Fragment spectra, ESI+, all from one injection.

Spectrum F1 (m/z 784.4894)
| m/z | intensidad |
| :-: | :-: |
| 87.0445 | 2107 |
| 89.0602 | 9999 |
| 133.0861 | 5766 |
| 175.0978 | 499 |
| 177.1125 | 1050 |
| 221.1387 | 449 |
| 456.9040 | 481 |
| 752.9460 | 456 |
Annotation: Likely HO-PEG17-OH, OCCOCCOCCOCCOCCOCCOCCOCCOCCOCCOCCOCCOCCOCCOCCOCCOCCO (C34H70O18, [M+NH4]+). Likely class: Organooxygen compounds. Eluted at 5.1 min.
Chance of each structure for C34H70O18 [M+NH4]+: HO-PEG17-OH, OCCOCCOCCOCCOCCOCCOCCOCCOCCOCCOCCOCCOCCOCCOCCOCCOCCO: 0.87 | none of these: 0.13
Fragment ions: 87.0445 C4H7O2+ | 89.0602 C4H9O2+ (*CCOCCO) | 133.0861 C6H13O3+ (*CCOCCOCCO) | 177.1125 C8H17O4+ (*CCOCCOCCOCCO) | 221.1387 C10H21O5+ (*CCOCCOCCOCCOCCO)

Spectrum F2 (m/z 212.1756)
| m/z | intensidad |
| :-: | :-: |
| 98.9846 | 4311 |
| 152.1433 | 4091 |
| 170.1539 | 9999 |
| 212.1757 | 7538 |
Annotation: Ion C11H22N3O+, likely [M+H]+ of C11H21N3O; structure open. This scan alone may not settle the call. Eluted at 5.2 min.
Fragment ions: 152.1433 C10H18N+ loss of CH4N2O | 170.1539 C10H20NO+ loss of CH2N2 | 212.1757 C11H22N3O+ precursor

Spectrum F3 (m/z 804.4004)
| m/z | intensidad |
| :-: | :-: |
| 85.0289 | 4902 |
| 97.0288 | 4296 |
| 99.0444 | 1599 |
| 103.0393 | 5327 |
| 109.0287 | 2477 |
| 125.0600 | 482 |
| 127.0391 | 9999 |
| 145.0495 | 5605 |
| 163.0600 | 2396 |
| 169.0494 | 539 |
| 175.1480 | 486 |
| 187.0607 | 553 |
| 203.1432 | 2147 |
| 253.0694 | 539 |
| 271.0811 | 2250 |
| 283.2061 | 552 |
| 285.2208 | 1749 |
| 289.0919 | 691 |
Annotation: Ion formula probably C38H62NO17+. Eluted at 5.2 min.
Fragment ions: 85.0289 C4H5O2+ | 97.0288 C5H5O2+ | 99.0444 C5H7O2+ | 103.0393 C4H7O3+ | 109.0287 C6H5O2+ | 125.0600 C7H9O2+ | 127.0391 C6H7O3+ | 145.0495 C6H9O4+ | 163.0600 C6H11O5+ | 169.0494 C8H9O4+ | 175.1480 C13H19+ | 187.0607 C8H11O5+ | 203.1432 C14H19O+ | 271.0811 C12H15O7+ | 283.2061 C20H27O+ | 285.2208 C20H29O+ | 289.0919 C12H17O8+

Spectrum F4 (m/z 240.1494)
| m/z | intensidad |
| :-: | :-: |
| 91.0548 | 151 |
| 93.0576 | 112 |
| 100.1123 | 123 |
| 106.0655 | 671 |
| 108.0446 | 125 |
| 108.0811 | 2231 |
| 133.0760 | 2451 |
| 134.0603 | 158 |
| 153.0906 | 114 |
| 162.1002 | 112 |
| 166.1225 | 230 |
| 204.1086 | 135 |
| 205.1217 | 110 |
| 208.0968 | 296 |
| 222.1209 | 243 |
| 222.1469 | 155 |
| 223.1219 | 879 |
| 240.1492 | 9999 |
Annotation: [M+H]+ of C15H17N3; best candidate, uncertain: Ditolylguanidine, Cc1ccccc1N=C(N)Nc1ccccc1C. This spectrum alone may not be enough to confirm it. Eluted at 5.2 min.
Chance of each structure for C15H17N3 [M+H]+: Ditolylguanidine, Cc1ccccc1N=C(N)Nc1ccccc1C: 0.67 | none of these: 0.33
Fragment ions: 91.0548 C7H7+ loss of C8H11N3 | 106.0655 C7H8N+ loss of C8H10N2 | 108.0811 C7H10N+ loss of C8H8N2 | 133.0760 C8H9N2+ loss of C7H9N | 240.1492 C15H18N3+ precursor

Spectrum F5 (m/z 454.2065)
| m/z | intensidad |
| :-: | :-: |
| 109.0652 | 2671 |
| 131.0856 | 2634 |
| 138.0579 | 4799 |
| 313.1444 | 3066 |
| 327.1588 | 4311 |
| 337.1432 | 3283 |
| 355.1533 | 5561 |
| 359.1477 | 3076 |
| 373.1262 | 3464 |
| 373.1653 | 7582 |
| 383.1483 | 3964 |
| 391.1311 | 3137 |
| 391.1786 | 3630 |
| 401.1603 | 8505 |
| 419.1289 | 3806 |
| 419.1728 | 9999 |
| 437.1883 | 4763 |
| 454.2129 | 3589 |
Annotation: Ion C22H32NO9+, likely [M+NH4]+ of C22H28O9; structure open. Eluted at 5.2 min.
Fragment ions: 109.0652 C7H9O+ | 131.0856 C10H11+ | 313.1444 C19H21O4+ loss of C3H11NO5 | 327.1588 C20H23O4+ loss of C2H9NO5 | 337.1432 C21H21O4+ loss of CH11NO5 | 355.1533 C21H23O5+ loss of CH9NO4 | 373.1653 C21H25O6+ loss of CH7NO3 | 383.1483 C22H23O6+ loss of H9NO3 | 401.1603 C22H25O7+ loss of 2 H2O + NH3 | 454.2129 C22H32NO9+ precursor

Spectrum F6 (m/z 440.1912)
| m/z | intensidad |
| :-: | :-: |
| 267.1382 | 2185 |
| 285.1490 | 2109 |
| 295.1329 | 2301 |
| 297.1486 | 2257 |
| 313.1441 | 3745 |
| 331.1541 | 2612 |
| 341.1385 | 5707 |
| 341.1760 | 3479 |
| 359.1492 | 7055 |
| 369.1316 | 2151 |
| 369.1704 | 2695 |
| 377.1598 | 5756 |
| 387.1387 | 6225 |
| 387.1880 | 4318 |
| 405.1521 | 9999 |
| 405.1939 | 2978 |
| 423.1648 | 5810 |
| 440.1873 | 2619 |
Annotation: The ion is C21H30NO9+. Eluted at 5.2 min.
Fragment ions: 267.1382 C18H19O2+ loss of C3H11NO7 | 285.1490 C18H21O3+ loss of C3H9NO6 | 295.1329 C19H19O3+ loss of C2H11NO6 | 297.1486 C19H21O3+ loss of C2H9NO6 | 313.1441 C19H21O4+ loss of C2H9NO5 | 331.1541 C19H23O5+ loss of C2H7NO4 | 341.1385 C20H21O5+ loss of CH9NO4 | 359.1492 C20H23O6+ loss of CH7NO3 | 377.1598 C20H25O7+ loss of CH5NO2 | 387.1880 C18H29NO8+• | 423.1648 C21H27O9+ loss of NH3 | 440.1873 C21H30NO9+ precursor

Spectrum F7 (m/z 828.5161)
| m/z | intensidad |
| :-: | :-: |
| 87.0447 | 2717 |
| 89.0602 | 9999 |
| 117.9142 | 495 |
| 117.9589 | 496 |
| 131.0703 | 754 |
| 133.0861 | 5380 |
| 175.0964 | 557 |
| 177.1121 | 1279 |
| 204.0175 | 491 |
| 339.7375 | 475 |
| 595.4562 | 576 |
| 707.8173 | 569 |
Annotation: [M+NH4]+ of C36H74O19; best candidate, uncertain: OCCOCCOCCOCCOCCOCCOCCOCCOCCOCCOCCOCCOCCOCCOCCOCCOCCOCCO. Likely class: Organooxygen compounds. Eluted at 5.3 min.
Chance of each structure for C36H74O19 [M+NH4]+: OCCOCCOCCOCCOCCOCCOCCOCCOCCOCCOCCOCCOCCOCCOCCOCCOCCOCCO: 0.69 | none of these: 0.31
Fragment ions: 87.0447 C4H7O2+ | 89.0602 C4H9O2+ | 131.0703 C6H11O3+ | 133.0861 C6H13O3+ | 175.0964 C8H15O4+ | 177.1121 C8H17O4+

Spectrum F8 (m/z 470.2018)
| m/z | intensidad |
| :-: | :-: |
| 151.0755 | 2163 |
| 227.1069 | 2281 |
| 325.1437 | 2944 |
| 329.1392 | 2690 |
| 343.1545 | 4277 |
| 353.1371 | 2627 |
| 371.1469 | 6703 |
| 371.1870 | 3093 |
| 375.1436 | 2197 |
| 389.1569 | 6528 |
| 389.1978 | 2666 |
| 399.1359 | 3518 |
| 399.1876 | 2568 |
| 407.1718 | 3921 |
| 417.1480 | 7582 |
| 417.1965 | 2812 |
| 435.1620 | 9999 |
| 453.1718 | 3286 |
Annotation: Ion C22H32NO10+, likely [M+NH4]+ of C22H28O10; structure open. Eluted at 5.3 min.
Fragment ions: 151.0755 C9H11O2+ | 227.1069 C15H15O2+ | 325.1437 C20H21O4+ loss of C2H11NO6 | 329.1392 C19H21O5+ loss of C3H11NO5 | 343.1545 C20H23O5+ loss of C2H9NO5 | 375.1436 C20H23O7+ loss of C2H9NO3

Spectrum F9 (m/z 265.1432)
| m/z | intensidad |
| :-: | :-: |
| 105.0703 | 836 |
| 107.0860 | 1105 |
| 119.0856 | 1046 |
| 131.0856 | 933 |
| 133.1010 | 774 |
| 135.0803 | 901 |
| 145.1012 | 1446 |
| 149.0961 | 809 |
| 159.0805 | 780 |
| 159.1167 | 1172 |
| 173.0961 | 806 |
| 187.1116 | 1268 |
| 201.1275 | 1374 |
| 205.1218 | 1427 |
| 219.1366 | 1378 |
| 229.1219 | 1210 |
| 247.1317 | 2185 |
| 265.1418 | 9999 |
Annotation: Precursor loses 2 H2O to 229.1219, C2H4O2 to 205.1218, CH2O2 + H2O to 201.1275, C6H10O4 to 119.0856. By mass alone: 159.1167 C12H15+, 149.0961 C10H13O+, 145.1012 C11H13+, 135.0803 C9H11O+, 133.1010 C10H13+, 131.0856 C10H11+, 119.0856 C9H11+, 107.0860 C8H11+, 105.0703 C8H9+. No confident formula. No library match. Eluted at 5.3 min.

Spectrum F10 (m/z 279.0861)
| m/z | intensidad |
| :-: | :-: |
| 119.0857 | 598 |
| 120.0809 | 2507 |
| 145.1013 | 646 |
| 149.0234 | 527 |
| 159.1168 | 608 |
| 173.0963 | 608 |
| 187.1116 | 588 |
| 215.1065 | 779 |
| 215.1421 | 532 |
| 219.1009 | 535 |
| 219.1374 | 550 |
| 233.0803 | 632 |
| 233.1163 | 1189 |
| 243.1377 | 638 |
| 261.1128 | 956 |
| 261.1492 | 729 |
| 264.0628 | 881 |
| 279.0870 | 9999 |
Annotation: Precursor loses CH2O2 to 233.0803. By mass alone: 145.1013 C11H13+, 120.0809 C8H10N+, 119.0857 C9H11+. Possible markers: 120.0809 (phenylalanine immonium). No confident formula. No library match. Eluted at 5.3 min.

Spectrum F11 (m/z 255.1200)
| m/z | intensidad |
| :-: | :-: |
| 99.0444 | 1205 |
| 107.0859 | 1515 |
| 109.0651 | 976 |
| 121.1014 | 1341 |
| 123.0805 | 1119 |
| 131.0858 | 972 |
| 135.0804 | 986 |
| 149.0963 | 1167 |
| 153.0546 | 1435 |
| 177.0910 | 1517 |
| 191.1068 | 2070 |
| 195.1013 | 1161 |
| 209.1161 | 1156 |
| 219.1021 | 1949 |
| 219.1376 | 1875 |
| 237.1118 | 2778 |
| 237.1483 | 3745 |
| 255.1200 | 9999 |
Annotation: Ion C11H20NaO5+, likely [M+Na]+ of C11H20O5; structure open. Another ion of the same compound would help confirm this. Eluted at 5.3 min.
Fragment ions: 99.0444 C5H7O2+ loss of C6H13NaO3 | 107.0859 C8H11+ loss of C3H9NaO5 | 109.0651 C7H9O+ loss of C4H11NaO4 | 121.1014 C9H13+ loss of C2H7NaO5 | 123.0805 C8H11O+ loss of C3H9NaO4 | 131.0858 C10H11+ loss of CH9NaO5 | 135.0804 C9H11O+ loss of C2H9NaO4 | 149.0963 C10H13O+ loss of CH7NaO4 | 153.0546 C8H9O3+ loss of C3H11NaO2 | 177.0910 C11H13O2+ loss of H7NaO3 | 195.1013 C11H15O3+ loss of H5NaO2 | 255.1200 C11H20NaO5+ precursor

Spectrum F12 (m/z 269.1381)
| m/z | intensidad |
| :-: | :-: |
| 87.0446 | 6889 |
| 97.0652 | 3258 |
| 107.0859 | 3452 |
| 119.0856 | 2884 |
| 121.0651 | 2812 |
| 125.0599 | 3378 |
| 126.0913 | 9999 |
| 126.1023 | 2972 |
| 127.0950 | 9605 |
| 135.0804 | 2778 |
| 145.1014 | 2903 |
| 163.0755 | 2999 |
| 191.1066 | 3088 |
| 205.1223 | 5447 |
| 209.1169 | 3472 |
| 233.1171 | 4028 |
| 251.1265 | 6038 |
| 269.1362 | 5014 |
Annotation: Ion C14H21O5+, likely [M+H]+ of C14H20O5; structure open. Eluted at 5.3 min.
Fragment ions: 87.0446 C4H7O2+ loss of C10H14O3 | 97.0652 C6H9O+ loss of C8H12O4 | 107.0859 C8H11+ loss of C6H10O5 | 119.0856 C9H11+ loss of C5H10O5 | 121.0651 C8H9O+ loss of C6H12O4 | 125.0599 C7H9O2+ loss of C7H12O3 | 135.0804 C9H11O+ loss of C5H10O4 | 145.1014 C11H13+ loss of C3H8O5 | 163.0755 C10H11O2+ loss of C4H10O3 | 191.1066 C12H15O2+ loss of C2H6O3 | 205.1223 C13H17O2+ loss of CH2O2 + H2O | 209.1169 C12H17O3+ loss of C2H4O2 | 233.1171 C14H17O3+ loss of 2 H2O | 269.1362 C14H21O5+ precursor

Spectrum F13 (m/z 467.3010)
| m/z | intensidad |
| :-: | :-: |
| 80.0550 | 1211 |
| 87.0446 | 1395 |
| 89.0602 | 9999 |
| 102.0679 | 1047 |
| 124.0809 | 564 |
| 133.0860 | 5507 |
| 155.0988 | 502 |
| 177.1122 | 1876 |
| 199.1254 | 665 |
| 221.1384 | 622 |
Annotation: By mass alone: 133.0860 C6H13O3+, 89.0602 C4H9O2+, 87.0446 C4H7O2+. Possible markers: 133.0860 (polyethylene glycol unit), 89.0602 (polyethylene glycol unit). Candidate ion formulas, none certain: C26H43O7+ 0.12. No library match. Eluted at 5.4 min.

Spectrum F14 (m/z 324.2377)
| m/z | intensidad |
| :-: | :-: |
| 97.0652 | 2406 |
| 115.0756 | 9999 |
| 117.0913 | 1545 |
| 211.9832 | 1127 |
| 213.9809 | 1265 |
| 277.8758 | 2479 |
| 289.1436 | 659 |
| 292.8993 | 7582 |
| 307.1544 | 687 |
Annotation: Ion formula probably C15H34NO6+. This spectrum alone may not be enough to confirm it. Eluted at 5.5 min.
Fragment ions: 97.0652 C6H9O+ | 115.0756 C6H11O2+ | 117.0913 C6H13O2+

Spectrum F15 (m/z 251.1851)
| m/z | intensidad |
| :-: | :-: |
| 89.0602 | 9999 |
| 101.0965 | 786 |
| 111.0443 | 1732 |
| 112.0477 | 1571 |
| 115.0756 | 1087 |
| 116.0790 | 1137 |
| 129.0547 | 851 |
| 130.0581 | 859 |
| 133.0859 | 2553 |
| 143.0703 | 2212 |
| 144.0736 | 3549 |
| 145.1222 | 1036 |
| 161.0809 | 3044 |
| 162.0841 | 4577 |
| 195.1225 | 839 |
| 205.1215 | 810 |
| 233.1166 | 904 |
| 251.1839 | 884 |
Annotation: [M+H]+ of C12H26O5; best candidate, uncertain: Tetraethyleneglycol monobutyl ether, CCCCOCCOCCOCCOCCO. Likely class: Organooxygen compounds. Eluted at 5.6 min.
Chance of each structure for C12H26O5 [M+H]+: Tetraethyleneglycol monobutyl ether, CCCCOCCOCCOCCOCCO: 0.51 | none of these: 0.49
Fragment ions: 89.0602 C4H9O2+ loss of C8H18O3 | 101.0965 C6H13O+ loss of C6H14O4 | 111.0443 C6H7O2+ loss of C6H20O3 | 115.0756 C6H11O2+ loss of C6H16O3 | 129.0547 C6H9O3+ loss of C6H18O2 | 133.0859 C6H13O3+ loss of C6H14O2 | 145.1222 C8H17O2+ loss of C4H10O3 | 195.1225 C8H19O5+ loss of C4H8 | 251.1839 C12H27O5+ precursor

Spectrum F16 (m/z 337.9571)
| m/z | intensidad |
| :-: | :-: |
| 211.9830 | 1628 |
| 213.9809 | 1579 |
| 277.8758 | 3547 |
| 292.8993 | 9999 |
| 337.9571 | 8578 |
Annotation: Precursor loses C2H7N to 292.8993. Candidate ion formulas, none certain: C14H10BrClNO2+ 0.91. The first would be C14H9BrClNO2 as [M+H]+. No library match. Eluted at 5.7 min.

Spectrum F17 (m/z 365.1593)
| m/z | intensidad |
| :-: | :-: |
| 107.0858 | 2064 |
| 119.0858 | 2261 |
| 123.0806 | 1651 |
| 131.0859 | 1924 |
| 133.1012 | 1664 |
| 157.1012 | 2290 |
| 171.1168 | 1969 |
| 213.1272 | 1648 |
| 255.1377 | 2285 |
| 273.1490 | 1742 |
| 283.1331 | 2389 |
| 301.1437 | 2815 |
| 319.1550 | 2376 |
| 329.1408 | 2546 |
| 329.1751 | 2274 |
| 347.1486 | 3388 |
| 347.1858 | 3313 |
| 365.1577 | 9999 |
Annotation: Ion C19H25O7+, likely [M+H]+ of C19H24O7; structure open. Eluted at 5.7 min.
Fragment ions: 107.0858 C8H11+ | 119.0858 C9H11+ | 123.0806 C8H11O+ | 131.0859 C10H11+ | 133.1012 C10H13+ | 157.1012 C12H13+ | 171.1168 C13H15+ loss of C6H10O7 | 213.1272 C15H17O+ loss of C4H8O6 | 255.1377 C17H19O2+ loss of C2H6O5 | 273.1490 C17H21O3+ loss of C2H4O4 | 283.1331 C18H19O3+ loss of CH6O4 | 301.1437 C18H21O4+ loss of CH2O2 + H2O | 319.1550 C18H23O5+ loss of CH2O2 | 347.1486 C19H23O6+ loss of H2O | 365.1577 C19H25O7+ precursor

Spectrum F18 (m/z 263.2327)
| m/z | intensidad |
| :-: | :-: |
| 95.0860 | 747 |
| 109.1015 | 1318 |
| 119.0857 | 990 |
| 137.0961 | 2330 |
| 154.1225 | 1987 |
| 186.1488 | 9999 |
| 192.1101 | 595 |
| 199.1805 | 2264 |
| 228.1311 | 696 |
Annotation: Candidate ion formulas, none certain: C13H31N2O3+ 0.30. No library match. Eluted at 5.8 min.

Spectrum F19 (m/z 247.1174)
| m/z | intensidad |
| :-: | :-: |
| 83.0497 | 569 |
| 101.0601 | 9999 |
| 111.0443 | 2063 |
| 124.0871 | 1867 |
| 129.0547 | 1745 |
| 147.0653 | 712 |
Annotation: Ion formula probably C11H19O6+. Eluted at 5.8 min.
Fragment ions: 83.0497 C5H7O+ loss of C6H12O5 | 101.0601 C5H9O2+ loss of C6H10O4 | 111.0443 C6H7O2+ loss of C5H12O4 | 129.0547 C6H9O3+ loss of C5H10O3 | 147.0653 C6H11O4+ loss of C5H8O2

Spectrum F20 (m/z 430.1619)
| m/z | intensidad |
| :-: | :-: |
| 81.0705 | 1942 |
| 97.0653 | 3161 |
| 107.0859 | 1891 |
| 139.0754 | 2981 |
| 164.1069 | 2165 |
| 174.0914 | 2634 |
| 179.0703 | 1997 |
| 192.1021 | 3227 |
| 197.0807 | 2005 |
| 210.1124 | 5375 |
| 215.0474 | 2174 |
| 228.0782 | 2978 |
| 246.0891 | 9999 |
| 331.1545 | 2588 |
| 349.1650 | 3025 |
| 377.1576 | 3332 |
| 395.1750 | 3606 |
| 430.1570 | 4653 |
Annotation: Likely calcium adduct ion: CaC17H30N2O8+. Eluted at 5.9 min.

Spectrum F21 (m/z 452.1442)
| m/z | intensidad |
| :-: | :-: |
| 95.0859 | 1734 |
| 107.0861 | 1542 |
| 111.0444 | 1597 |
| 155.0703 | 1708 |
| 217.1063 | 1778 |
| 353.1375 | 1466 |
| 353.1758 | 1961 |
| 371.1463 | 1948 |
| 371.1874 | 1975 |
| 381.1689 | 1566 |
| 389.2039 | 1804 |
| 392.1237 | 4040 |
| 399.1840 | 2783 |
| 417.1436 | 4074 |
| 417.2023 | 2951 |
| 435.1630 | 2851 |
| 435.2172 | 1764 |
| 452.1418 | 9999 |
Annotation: Precursor loses C2H4O2 to 392.1237. By mass alone: 155.0703 C8H11O3+, 111.0444 C6H7O2+, 107.0861 C8H11+, 95.0859 C7H11+. No confident formula. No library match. Eluted at 5.9 min.

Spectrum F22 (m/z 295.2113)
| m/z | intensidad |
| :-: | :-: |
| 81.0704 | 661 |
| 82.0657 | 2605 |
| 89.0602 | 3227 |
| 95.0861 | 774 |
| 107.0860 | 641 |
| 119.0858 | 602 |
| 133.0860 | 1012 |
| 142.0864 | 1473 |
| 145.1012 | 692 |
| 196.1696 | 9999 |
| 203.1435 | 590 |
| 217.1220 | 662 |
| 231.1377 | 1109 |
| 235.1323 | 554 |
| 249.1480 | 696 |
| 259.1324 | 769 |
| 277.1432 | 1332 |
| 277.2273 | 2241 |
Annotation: Ion formula probably C14H31O6+. Much of the strong signal is not assigned to this ion. Eluted at 5.9 min.

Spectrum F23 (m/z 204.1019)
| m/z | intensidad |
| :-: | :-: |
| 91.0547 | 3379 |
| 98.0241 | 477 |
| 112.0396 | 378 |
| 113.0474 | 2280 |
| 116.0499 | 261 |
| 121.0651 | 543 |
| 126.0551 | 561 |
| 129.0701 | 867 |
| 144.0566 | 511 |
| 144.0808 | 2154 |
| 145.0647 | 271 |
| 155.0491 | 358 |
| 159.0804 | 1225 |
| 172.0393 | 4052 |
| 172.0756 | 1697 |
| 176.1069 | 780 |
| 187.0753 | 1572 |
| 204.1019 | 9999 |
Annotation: The ion is C12H14NO2+. Eluted at 5.9 min.
Chance of each structure for C12H13NO2 [M+H]+: 2-benzyl-3-methoxy-1,2-dihydropyrrol-5-one, COC1=CC(=O)NC1Cc1ccccc1: 0.43 | none of these: 0.57
Fragment ions: 91.0547 C7H7+ loss of C5H7NO2 | 98.0241 C4H4NO2+ loss of C8H10 | 112.0396 C5H6NO2+ loss of C7H8 | 116.0499 C8H6N+ loss of C4H8O2 | 121.0651 C8H9O+ loss of C4H5NO | 126.0551 C6H8NO2+ loss of C6H6 | 129.0701 C10H9+ loss of C2H5NO2 | 144.0566 C10H8O+• | 144.0808 C10H10N+ loss of C2H4O2 | 145.0647 C10H9O+ loss of C2H5NO | 155.0491 C11H7O+ loss of CH7NO | 159.0804 C11H11O+ loss of CH3NO | 172.0756 C11H10NO+ loss of CH4O | 176.1069 C11H14NO+ loss of CO | 187.0753 C12H11O2+ loss of NH3 | 204.1019 C12H14NO2+ precursor

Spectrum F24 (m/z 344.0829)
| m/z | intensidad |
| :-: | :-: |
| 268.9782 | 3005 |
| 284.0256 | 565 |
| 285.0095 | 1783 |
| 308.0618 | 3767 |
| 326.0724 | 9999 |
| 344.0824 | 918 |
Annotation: Precursor loses H2O to 326.0724, 2 H2O to 308.0618, C3H9N to 285.0095. Candidate ion formulas, none certain: C11H22NO7S2+ 0.08. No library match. Eluted at 6.0 min.

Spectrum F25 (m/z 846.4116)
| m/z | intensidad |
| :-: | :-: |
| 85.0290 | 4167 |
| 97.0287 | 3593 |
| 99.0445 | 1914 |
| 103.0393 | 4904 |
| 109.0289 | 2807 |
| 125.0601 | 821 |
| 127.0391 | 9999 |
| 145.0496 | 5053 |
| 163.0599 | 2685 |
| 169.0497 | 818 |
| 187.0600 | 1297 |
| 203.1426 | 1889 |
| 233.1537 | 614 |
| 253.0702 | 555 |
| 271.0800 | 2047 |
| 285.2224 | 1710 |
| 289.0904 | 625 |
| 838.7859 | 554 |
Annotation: Ion C40H64NO18+, likely [M+NH4]+ of C40H60O18; structure open. Eluted at 6.0 min.
Fragment ions: 85.0290 C4H5O2+ | 97.0287 C5H5O2+ | 99.0445 C5H7O2+ | 103.0393 C4H7O3+ | 109.0289 C6H5O2+ | 125.0601 C7H9O2+ | 127.0391 C6H7O3+ | 145.0496 C6H9O4+ | 163.0599 C6H11O5+ | 169.0497 C8H9O4+ | 187.0600 C8H11O5+ | 203.1426 C14H19O+ | 233.1537 C15H21O2+ | 253.0702 C12H13O6+ | 285.2224 C20H29O+

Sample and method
Source given for the study: environmental samples
Mass spectrometer: Q Exactive
Preparation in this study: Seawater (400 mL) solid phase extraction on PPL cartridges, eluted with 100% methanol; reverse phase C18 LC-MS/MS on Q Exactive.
Method: C18 reverse phase, Q Exactive
Material: seawater dissolved organic matter
Extract: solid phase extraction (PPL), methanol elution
Depth (m): 10
Setting: nearshore
Title: DOM samples from Aruba 2019
Accession: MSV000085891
